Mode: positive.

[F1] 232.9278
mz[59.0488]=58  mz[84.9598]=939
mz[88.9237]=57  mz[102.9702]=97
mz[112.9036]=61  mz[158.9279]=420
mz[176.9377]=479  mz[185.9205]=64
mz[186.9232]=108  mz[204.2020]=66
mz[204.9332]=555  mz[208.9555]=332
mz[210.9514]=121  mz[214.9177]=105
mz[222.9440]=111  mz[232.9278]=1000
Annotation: Likely inorganic or metal-containing ion. RT = 12 s

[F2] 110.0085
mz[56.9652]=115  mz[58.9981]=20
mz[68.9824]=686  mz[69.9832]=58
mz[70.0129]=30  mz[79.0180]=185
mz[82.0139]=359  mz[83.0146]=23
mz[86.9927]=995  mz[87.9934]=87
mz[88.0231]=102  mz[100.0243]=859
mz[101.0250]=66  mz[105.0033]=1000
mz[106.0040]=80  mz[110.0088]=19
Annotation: Likely magnesium adduct ion: MgC3H4NO2+. RT = 14 s

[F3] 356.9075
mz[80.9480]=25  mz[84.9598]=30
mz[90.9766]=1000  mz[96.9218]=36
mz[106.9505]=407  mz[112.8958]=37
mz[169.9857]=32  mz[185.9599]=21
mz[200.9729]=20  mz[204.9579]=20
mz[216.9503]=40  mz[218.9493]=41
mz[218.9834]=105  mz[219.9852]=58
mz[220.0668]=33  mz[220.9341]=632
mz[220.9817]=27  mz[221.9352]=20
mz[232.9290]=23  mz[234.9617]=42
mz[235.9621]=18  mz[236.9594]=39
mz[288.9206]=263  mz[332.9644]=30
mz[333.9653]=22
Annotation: Likely inorganic or metal-containing ion. RT = 15 s

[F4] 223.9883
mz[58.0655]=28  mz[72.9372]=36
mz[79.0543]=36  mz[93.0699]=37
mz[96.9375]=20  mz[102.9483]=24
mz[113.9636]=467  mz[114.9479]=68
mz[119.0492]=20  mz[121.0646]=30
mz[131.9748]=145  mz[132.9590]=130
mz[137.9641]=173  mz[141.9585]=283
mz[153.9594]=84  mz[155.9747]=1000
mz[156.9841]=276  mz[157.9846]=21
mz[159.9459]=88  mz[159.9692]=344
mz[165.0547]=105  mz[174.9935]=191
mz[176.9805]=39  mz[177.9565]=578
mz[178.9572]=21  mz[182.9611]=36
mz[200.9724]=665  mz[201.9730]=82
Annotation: Likely inorganic or metal-containing ion. RT = 8 s

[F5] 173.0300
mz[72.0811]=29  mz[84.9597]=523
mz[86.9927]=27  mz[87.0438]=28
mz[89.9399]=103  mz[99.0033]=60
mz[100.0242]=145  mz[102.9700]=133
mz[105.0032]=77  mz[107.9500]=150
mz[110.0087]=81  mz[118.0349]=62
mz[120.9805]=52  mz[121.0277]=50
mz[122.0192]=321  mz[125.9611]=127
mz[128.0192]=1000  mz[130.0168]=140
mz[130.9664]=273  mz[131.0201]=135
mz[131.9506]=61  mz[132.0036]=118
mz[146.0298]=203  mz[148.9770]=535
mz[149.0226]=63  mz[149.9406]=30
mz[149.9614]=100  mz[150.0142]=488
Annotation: Likely inorganic or metal-containing ion. A better scan would help confirm this. RT = 13 s

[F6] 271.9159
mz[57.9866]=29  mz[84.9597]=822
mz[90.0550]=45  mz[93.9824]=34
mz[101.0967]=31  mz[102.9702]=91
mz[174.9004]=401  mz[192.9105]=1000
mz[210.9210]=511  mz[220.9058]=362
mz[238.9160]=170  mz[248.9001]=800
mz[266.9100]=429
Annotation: Likely inorganic or metal-containing ion. RT = 7 s

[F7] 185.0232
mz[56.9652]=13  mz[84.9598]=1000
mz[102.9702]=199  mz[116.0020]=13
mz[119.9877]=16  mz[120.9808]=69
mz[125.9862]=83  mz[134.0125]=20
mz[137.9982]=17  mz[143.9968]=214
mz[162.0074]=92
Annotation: Likely calcium adduct ion: CaC5H9N2O3+. RT = 14 s

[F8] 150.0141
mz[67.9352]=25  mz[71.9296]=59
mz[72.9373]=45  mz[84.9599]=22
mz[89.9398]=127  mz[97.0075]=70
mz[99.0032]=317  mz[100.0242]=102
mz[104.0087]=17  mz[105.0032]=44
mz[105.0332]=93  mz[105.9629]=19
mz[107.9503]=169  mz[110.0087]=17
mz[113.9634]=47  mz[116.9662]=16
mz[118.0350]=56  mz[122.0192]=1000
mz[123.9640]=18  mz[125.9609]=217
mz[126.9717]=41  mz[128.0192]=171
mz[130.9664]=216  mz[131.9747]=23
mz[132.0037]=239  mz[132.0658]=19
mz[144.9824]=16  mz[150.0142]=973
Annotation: Precursor loses H2O to 132.0037, CO to 122.0192. No formula scored well. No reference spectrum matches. RT = 10 s

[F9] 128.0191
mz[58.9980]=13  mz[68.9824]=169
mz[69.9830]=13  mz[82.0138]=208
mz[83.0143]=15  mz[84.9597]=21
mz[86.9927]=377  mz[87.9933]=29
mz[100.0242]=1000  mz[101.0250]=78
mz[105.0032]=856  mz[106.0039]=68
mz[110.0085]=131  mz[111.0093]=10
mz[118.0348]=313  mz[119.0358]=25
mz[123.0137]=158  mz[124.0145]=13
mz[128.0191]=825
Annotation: Likely magnesium adduct ion: MgC3H6NO3+. RT = 13 s

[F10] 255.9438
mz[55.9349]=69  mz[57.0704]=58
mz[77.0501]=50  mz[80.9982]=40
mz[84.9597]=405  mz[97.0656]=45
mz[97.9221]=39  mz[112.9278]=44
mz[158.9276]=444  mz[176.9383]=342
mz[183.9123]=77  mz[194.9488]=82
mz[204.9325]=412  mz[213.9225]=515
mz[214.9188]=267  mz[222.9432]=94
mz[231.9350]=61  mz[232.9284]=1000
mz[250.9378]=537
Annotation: Likely inorganic or metal-containing ion. RT = 9 s

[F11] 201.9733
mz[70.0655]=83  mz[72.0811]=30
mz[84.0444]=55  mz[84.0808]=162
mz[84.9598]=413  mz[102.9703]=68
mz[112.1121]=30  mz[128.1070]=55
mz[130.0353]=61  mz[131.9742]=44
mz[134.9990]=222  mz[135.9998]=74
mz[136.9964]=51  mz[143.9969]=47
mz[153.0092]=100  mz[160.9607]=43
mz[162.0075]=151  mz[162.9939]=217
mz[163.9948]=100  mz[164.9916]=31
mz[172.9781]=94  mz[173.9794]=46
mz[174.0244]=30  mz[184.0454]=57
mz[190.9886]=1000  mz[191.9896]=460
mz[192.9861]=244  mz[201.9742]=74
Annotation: Likely calcium adduct ion: CaC9H5NCl+. RT = 14 s

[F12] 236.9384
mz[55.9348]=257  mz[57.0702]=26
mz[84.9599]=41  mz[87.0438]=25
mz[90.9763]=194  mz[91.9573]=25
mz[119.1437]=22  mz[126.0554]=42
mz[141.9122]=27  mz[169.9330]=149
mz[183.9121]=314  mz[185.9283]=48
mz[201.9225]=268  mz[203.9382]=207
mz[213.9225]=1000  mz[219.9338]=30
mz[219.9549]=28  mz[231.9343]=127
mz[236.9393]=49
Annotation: Likely inorganic or metal-containing ion. RT = 7 s

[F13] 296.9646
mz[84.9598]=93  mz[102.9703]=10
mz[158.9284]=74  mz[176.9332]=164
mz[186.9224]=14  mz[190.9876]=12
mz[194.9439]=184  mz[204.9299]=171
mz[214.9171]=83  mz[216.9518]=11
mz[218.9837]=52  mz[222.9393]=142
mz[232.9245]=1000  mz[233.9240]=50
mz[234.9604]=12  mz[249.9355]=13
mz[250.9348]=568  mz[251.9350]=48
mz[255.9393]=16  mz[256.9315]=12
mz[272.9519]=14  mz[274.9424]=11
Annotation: Likely inorganic or metal-containing ion. RT = 13 s

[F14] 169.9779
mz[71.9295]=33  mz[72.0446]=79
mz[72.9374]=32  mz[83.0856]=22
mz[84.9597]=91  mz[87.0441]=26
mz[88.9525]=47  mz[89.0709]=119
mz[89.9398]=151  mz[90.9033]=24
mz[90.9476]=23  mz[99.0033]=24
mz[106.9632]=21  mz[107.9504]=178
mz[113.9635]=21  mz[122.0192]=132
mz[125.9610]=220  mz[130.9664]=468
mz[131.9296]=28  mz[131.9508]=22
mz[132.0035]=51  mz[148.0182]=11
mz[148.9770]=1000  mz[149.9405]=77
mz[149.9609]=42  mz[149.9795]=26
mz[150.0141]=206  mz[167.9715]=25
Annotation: Likely inorganic or metal-containing ion. RT = 8 s

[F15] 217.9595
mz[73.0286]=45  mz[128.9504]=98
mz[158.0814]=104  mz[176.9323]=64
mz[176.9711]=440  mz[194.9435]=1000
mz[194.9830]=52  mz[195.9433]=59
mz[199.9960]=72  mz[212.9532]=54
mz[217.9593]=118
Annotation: Likely inorganic or metal-containing ion. RT = 12 s

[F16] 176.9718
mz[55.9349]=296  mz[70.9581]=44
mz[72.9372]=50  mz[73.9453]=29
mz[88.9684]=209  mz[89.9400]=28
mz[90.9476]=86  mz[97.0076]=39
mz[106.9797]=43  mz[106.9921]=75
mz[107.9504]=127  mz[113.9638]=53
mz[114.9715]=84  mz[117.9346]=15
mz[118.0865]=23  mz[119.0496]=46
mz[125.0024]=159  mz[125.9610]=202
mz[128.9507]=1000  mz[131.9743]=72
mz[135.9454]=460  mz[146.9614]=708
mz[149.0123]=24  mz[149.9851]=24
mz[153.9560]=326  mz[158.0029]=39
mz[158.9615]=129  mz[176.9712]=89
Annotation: Likely inorganic or metal-containing ion. RT = 7 s

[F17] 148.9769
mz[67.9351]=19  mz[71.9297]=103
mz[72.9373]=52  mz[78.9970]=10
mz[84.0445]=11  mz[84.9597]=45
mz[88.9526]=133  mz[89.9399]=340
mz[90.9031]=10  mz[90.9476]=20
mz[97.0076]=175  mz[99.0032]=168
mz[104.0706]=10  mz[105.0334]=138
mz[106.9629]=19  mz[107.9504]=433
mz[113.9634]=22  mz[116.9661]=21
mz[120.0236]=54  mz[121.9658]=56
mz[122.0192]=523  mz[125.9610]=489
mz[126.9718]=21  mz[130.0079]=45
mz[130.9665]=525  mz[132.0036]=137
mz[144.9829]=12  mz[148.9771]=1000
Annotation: Likely iron adduct ion: FeC2H7NO3+. RT = 8 s

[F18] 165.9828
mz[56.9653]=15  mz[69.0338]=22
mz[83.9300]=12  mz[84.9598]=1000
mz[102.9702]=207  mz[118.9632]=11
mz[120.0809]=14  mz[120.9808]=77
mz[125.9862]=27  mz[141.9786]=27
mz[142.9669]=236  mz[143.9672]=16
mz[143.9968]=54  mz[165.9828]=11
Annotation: Likely inorganic or metal-containing ion. RT = 11 s

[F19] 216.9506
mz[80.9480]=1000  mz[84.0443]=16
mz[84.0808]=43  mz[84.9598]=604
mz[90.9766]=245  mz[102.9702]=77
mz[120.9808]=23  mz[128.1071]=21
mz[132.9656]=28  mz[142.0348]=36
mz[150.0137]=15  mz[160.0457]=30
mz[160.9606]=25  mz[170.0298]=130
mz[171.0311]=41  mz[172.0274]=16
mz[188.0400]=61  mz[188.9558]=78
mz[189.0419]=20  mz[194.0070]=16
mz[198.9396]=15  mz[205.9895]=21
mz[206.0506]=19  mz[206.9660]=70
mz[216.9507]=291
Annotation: Likely inorganic or metal-containing ion. RT = 15 s

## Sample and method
Source: Mus musculus
MS platform: Q Exactive
Preparation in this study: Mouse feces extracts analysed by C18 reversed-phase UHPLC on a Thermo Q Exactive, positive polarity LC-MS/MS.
This injection: material: feces; medium: high-fat diet
Title: SEED - Fpr1
